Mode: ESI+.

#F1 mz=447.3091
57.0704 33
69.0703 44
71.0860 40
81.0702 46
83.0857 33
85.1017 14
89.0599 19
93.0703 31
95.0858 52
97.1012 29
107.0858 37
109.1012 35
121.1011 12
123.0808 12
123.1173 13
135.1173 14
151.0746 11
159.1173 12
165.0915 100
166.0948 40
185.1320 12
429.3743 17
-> Tentative composition C27H43O5+. This scan alone may not settle the call. RT = 454 s.
Fragment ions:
185.1320 = C14H17+
165.0915 = C10H13O2+
159.1173 = C12H15+
135.1173 = C10H15+
123.1173 = C9H15+
123.0808 = C8H11O+
121.1011 = C9H13+
109.1012 = C8H13+
107.0858 = C8H11+
97.1012 = C7H13+
95.0858 = C7H11+
93.0703 = C7H9+
85.1017 = C6H13+
83.0857 = C6H11+
81.0702 = C6H9+
71.0860 = C5H11+
69.0703 = C5H9+
57.0704 = C4H9+

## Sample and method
Sample origin: Homo sapiens
Instrument: Q Exactive
Preparation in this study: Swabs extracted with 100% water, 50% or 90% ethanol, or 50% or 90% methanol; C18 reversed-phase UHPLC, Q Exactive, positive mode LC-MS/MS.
Extract: 90% ethanol
Swab type: S2
Method: C18 RP-UHPLC Q Exactive positive
Material: feces
Dataset: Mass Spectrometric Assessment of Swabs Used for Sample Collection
Tags: Swab, metabolomics, GNPS, feces
